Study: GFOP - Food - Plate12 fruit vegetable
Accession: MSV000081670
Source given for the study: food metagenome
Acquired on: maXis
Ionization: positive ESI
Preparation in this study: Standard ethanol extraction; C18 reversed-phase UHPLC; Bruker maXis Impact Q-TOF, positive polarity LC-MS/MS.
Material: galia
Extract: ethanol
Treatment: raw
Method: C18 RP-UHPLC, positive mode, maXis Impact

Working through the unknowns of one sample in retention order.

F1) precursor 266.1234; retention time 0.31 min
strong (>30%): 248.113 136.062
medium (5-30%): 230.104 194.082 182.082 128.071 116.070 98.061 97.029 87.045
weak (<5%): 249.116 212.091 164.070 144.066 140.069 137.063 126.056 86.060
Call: Ion C10H20NO7+, likely [M+H]+ of C10H19NO7; structure open.

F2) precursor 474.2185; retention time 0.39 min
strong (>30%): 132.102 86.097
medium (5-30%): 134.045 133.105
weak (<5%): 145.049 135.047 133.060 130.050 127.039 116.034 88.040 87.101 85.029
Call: Fragments with one fitting formula: 132.102 C6H14NO2+, 86.097 C5H12N+. No formula scored well. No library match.

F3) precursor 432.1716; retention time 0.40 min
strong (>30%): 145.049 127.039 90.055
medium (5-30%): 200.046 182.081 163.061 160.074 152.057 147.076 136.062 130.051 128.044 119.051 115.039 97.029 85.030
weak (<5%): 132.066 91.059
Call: Fragments with one fitting formula: 147.076 C5H11N2O3+, 127.039 C6H7O3+, 115.039 C5H7O3+, 97.029 C5H5O2+, 90.055 C3H8NO2+. No formula scored well. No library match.

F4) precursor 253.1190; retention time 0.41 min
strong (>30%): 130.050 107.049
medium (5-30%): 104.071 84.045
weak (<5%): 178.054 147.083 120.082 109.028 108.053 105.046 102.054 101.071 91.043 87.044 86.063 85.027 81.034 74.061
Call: Tentatively NC(CCC(=O)NCc1ccccc1O)C(=O)O or a related isomer (C12H16N2O4, [M+H]+).
Candidates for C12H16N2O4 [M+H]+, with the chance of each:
  NC(CCC(=O)NCc1ccc(O)cc1)C(=O)O 0.30
  NC(CCC(=O)NCc1ccccc1O)C(=O)O 0.07
  none of these 0.63
Peaks:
  m/z 84.045 C4H6NO+
  m/z 104.071 C4H10NO2+
  m/z 107.049 C7H7O+
  m/z 130.050 C5H8NO3+

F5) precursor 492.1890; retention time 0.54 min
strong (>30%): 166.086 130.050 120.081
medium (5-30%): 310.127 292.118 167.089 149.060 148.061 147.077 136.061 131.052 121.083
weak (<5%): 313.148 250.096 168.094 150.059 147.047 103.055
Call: Fragments with one fitting formula: 147.077 C5H11N2O3+, 130.050 C5H8NO3+, 120.081 C8H10N+. No formula scored well. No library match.

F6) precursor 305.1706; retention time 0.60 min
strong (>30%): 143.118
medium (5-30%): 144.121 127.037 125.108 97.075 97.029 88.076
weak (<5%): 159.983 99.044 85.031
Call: Best ion formula, uncertain: C13H25N2O6+.
Peaks:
  m/z 88.076 C4H10NO+
  m/z 97.029 C5H5O2+
  m/z 97.075 C5H9N2+
  m/z 125.108 C7H13N2+
  m/z 143.118 C7H15N2O+

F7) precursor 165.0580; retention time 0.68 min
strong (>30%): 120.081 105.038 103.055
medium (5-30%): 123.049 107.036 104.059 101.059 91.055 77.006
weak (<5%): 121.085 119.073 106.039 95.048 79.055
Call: Precursor loses C2H4O2 to 105.038. Fragments with one fitting formula: 101.059 C5H9O2+. No formula scored well. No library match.

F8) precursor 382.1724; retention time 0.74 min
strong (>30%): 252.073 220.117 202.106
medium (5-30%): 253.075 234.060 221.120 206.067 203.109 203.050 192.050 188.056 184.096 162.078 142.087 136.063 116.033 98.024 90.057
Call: Fragments with one fitting formula: 98.024 C4H4NO2+. No formula scored well. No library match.

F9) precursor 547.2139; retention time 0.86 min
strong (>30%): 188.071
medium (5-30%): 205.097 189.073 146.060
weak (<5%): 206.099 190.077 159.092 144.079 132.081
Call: Ranked ion formulas (unconfirmed): C24H39N2O8S2+ (score 0.12, explains 96%). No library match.

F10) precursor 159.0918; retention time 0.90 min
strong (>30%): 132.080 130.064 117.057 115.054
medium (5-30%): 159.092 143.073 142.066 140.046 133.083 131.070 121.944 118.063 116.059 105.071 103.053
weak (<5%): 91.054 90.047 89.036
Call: Best ion formula, uncertain: C10H11N2+. The call may need more than this one scan.
Candidates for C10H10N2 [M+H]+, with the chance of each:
  Nicotyrine, Cn1cccc1-c1cccnc1 0.07
  1,5-Naphthalenediamine, Nc1cccc2c(N)cccc12 0.04
  2-methyl-8-quinolinamine, Cc1ccc2cccc(N)c2n1 0.03
  none of these 0.86
Peaks:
  m/z 91.054 C7H7+ (C3H4N2 lost)
  m/z 103.053 C8H7+ (C2H4N2 lost)
  m/z 115.054 C9H7+ (CH4N2 lost)
  m/z 117.057 C8H7N+•
  m/z 130.064 C9H8N+ (CH3N lost)
  m/z 132.080 C9H10N+ (HCN lost)
  m/z 142.066 C10H8N+ (NH3 lost)
  m/z 159.092 precursor

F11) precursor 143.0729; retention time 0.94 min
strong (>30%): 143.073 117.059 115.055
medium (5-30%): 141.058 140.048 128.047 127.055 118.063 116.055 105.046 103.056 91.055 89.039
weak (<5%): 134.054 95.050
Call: Fragments with one fitting formula: 115.055 C9H7+, 91.055 C7H7+. No formula scored well. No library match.

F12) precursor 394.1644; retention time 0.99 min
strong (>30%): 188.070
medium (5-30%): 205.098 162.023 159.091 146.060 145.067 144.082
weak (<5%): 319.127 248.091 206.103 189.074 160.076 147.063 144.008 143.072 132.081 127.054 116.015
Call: Tentatively CCCC(O)CSCC(NC(=O)CCC(N)C(=O)O)C(=O)NCC(=O)O or a related isomer (C15H27N3O7S, [M+H]+). Likely class: Carboxylic acids and derivatives. A better scan would help confirm this.
Candidates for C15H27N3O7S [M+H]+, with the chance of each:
  NC(CCC(=O)NC(CSCCCCCO)C(=O)NCC(=O)O)C(=O)O 0.07
  CC(C)(CCO)SCC(NC(=O)CCC(N)C(=O)O)C(=O)NCC(=O)O 0.07
  CCCC(O)CSCC(NC(=O)CCC(N)C(=O)O)C(=O)NCC(=O)O 0.04
  none of these 0.82
Peaks:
  m/z 146.060 C9H8NO+
  m/z 159.091 C10H11N2+
  m/z 162.023 C5H8NO3S+
  m/z 188.070 C11H10NO2+
  m/z 205.098 C11H13N2O2+

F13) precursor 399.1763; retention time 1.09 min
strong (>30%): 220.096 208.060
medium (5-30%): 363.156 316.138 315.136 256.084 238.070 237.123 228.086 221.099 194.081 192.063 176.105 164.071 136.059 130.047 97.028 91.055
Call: Likely metal adduct ion.

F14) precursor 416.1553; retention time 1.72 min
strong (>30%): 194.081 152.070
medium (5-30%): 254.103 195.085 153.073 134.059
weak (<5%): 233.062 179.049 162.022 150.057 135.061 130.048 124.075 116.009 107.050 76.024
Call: Ion C18H26NO10+, likely [M+H]+ of C18H25NO10; structure open.
Candidates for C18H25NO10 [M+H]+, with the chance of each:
  CC(=O)OCc1cnc(C)c(OC2OC(CO)C(O)C(O)C2O)c1COC(C)=O (in silico) 0.07
  CC(=O)OC1CN2CC(OC(C)=O)C(OC(C)=O)C2C(OC(C)=O)C1OC(C)=O 0.06
  none of these 0.87
Peaks:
  m/z 134.059 C8H8NO+
  m/z 152.070 C8H10NO2+
  m/z 194.081 C10H12NO3+
  m/z 254.103 C12H16NO5+

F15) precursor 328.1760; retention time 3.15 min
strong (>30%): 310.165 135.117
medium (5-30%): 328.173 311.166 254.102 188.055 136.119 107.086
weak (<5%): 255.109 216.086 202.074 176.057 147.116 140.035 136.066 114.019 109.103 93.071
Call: Ion C16H26NO6+, likely [M+H]+ of C16H25NO6; structure open.
Peaks:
  m/z 107.086 C8H11+
  m/z 135.117 C10H15+
  m/z 188.055 C7H10NO5+
  m/z 254.102 C12H16NO5+ (C4H10O lost)
  m/z 310.165 C16H24NO5+ (H2O lost)
  m/z 328.173 precursor

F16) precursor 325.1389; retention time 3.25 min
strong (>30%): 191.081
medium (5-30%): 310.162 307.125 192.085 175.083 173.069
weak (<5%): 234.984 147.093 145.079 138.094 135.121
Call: Best ion formula, uncertain: C15H21N2O6+. The call may need more than this one scan.
Candidates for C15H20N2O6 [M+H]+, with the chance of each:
  Quinoxalinedione + 2Methyl +, Cc1cc2[nH]c(=O)c(=O)n(CC(O)C(O)C(O)CO)c2cc1C 0.33
  none of these 0.67
Peaks:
  m/z 191.081 C10H11N2O2+

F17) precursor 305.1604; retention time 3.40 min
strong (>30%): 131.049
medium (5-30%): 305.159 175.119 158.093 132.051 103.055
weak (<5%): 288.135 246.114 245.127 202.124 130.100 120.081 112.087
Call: [M+H]+ of C15H20N4O3; best candidate, uncertain: N=C(N)NCCCC(NC(=O)C=Cc1ccccc1)C(=O)O. Likely class: Carboxylic acids and derivatives.
Candidates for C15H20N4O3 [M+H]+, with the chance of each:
  N=C(N)NCCCC(NC(=O)C=Cc1ccccc1)C(=O)O 0.63
  none of these 0.37
Peaks:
  m/z 103.055 C8H7+
  m/z 131.049 C9H7O+
  m/z 158.093 C6H12N3O2+
  m/z 175.119 C6H15N4O2+
  m/z 305.159 precursor

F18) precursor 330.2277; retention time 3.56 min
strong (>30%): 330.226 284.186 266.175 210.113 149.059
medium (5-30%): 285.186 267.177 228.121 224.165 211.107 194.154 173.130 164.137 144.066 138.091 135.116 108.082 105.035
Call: Best ion formula, uncertain: C17H32NO5+. The call may need more than this one scan.
Peaks:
  m/z 194.154 C12H20NO+
  m/z 224.165 C13H22NO2+
  m/z 266.175 C15H24NO3+ (C2H8O2 lost)
  m/z 284.186 C15H26NO4+ (C2H6O lost)
  m/z 330.226 precursor

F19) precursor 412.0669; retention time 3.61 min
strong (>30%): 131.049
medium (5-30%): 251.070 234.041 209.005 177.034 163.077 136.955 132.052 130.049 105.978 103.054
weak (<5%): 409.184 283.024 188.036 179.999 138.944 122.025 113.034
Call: Fragments with one fitting formula: 130.049 C5H8NO3+, 103.054 C8H7+. No formula scored well. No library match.

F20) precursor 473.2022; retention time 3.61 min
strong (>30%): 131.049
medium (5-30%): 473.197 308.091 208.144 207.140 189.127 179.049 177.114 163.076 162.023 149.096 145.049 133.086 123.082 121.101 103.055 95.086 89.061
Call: Best ion formula, uncertain: C22H33O11+.
Peaks:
  m/z 95.086 C7H11+
  m/z 103.055 C8H7+
  m/z 121.101 C9H13+
  m/z 131.049 C9H7O+
  m/z 133.086 C6H13O3+
  m/z 145.049 C6H9O4+
  m/z 149.096 C10H13O+
  m/z 163.076 C10H11O2+
  m/z 179.049 C13H7O+
  m/z 189.127 C13H17O+
  m/z 473.197 precursor

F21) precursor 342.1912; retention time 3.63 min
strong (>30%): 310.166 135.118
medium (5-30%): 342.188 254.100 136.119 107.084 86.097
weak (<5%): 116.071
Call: Best ion formula, uncertain: C17H28NO6+.
Peaks:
  m/z 86.097 C5H12N+
  m/z 116.071 C5H10NO2+
  m/z 135.118 C10H15+
  m/z 310.166 C16H24NO5+ (CH4O lost)
  m/z 342.188 precursor

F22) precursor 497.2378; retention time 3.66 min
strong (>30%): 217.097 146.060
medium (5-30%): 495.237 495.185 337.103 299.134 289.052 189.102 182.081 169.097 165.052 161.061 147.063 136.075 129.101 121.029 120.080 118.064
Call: Fragments with one fitting formula: 169.097 C8H13N2O2+, 120.080 C8H10N+. No formula scored well. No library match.

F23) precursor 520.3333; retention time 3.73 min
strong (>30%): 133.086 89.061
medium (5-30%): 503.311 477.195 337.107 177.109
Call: [M+NH4]+ of C22H46O12; best candidate, uncertain: undecaethylene glycol, OCCOCCOCCOCCOCCOCCOCCOCCOCCOCCOCCO. A better scan would help confirm this.
Candidates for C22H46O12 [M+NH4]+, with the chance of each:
  undecaethylene glycol, OCCOCCOCCOCCOCCOCCOCCOCCOCCOCCOCCO 0.55
  CCOC(O)COCCOCCOCCOCCOCCOCCOCCOCCOCCO 0.03
  none of these 0.42
Peaks:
  m/z 89.061 C4H9O2+
  m/z 133.086 C6H13O3+

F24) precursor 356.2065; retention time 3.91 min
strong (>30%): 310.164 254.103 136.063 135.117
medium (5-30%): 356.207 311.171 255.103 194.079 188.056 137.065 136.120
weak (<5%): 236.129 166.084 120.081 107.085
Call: Ion C18H30NO6+, likely [M+H]+ of C18H29NO6; structure open.
Peaks:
  m/z 107.085 C8H11+
  m/z 120.081 C8H10N+
  m/z 135.117 C10H15+
  m/z 188.056 C7H10NO5+
  m/z 236.129 C13H18NO3+
  m/z 254.103 C12H16NO5+
  m/z 310.164 C16H24NO5+ (C2H6O lost)
  m/z 356.207 precursor

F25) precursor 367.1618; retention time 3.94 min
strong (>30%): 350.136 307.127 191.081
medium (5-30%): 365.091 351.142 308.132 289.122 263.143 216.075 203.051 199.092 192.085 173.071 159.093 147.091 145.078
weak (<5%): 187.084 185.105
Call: Ion C16H23N4O6+, likely [M+NH4]+ of C16H19N3O6; structure open.
